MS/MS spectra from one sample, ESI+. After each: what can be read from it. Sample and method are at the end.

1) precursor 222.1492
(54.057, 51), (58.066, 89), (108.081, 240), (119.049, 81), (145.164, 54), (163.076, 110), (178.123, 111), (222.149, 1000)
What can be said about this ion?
Tentative composition C13H20NO2+. (p = 0.63). RT = 151 s.
Candidates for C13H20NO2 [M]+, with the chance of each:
19% trimethyl-[2-(4-methylbenzoyl)oxyethyl]azanium, Cc1ccc(C(=O)OCC[N+](C)(C)C)cc1
81% none of these
Peaks:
222.149 C13H20NO2+ (precursor)
178.123 C11H16NO+ (C2H4O lost)
163.076 C10H11O2+ (C3H9N lost)
119.049 C8H7O+ (C5H13NO lost)
108.081 C7H10N+ (C6H10O2 lost)
58.066 C3H8N+ (C10H12O2 lost)

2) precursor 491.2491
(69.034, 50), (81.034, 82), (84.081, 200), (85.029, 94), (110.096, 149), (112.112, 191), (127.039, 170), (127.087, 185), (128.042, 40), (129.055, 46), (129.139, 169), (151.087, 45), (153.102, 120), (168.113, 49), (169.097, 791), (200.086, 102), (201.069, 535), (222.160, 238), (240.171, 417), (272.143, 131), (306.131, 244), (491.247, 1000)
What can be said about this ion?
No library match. Candidate ion formulas, none certain: C24H35N4O7+, score 0.12. Fragments with one fitting formula: 169.097 C8H13N2O2+, 168.113 C8H14N3O+, 153.102 C8H13N2O+, 151.087 C8H11N2O+, 129.139 C7H17N2+, 129.055 C6H9O3+, 127.087 C6H11N2O+, 127.039 C6H7O3+, 112.112 C7H14N+, 110.096 C7H12N+, 85.029 C4H5O2+, 84.081 C5H10N+, 81.034 C5H5O+, 69.034 C4H5O+. Possible markers: 84.081 (lysine or pipecolate immonium). RT = 20 s

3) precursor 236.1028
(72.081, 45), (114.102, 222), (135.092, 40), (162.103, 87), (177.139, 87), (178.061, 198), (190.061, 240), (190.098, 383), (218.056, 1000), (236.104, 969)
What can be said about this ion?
Composition C11H14N3O3+; not identified further. A better scan would help confirm this. RT = 28 s

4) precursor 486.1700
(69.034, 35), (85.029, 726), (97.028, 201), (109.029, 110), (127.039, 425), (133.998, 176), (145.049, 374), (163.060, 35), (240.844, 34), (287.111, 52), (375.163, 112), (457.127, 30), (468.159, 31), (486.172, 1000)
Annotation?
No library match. Candidate ion formulas, none certain: C16H34NNaO12P+, score 0.10. Fragments with one fitting formula: 145.049 C6H9O4+, 127.039 C6H7O3+, 109.029 C6H5O2+, 97.028 C5H5O2+, 85.029 C4H5O2+. RT = 23 s

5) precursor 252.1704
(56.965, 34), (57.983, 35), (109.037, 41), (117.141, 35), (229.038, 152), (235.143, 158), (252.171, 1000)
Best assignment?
Tentative composition C13H22N3O2+. This ion alone may not settle the call. RT = 138 s

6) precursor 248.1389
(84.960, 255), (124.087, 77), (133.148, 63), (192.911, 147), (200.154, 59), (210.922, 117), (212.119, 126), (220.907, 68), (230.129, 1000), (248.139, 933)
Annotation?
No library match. Candidate ion formulas, none certain: C13H18N3O2+, score 0.74. If right, neutral C13H17N3O2, [M+H]+. If C13H18N3O2+: fragment formulas: 230.129 C13H16N3O+, 124.087 C6H10N3+. Mass differences fit H2O to 230.129. RT = 165 s

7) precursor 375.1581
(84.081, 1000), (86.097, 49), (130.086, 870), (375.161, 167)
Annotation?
Tentative composition C16H27N2O6S+. This ion alone may not settle the call. (p = 0.65). RT = 163 s.
Peaks:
375.161 C16H27N2O6S+ (precursor)
130.086 C6H12NO2+
86.097 C5H12N+
84.081 C5H10N+

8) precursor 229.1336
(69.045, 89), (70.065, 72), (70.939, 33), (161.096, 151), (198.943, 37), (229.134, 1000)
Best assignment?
Ion C14H17N2O+, likely [M+H]+ of C14H16N2O; structure open. (p = 0.89). RT = 160 s.
Candidates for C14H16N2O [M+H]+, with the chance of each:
12% 1-(7-methoxy-1,2,3,4-tetrahydronaphthalen-2-yl)imidazole, COc1ccc2c(c1)CC(n1ccnc1)CC2
4% COc1c(C)ccc2c1CCC2c1ncc[nH]1
84% none of these
Peaks:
229.134 C14H17N2O+ (precursor)
161.096 C11H13O+ (C3H4N2 lost)
70.065 C4H8N+ (C10H9NO lost)
69.045 C3H5N2+ (C11H12O lost)

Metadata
Organism or sample type: Rattus norvegicus
Instrument: Q Exactive
Preparation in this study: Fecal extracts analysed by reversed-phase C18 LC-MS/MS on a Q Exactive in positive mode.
Treatment: prebiotic diet
Material: feces
Setting: chronic disruption of rhythms
Data set: ONR Primary - Rat - fecal
Repository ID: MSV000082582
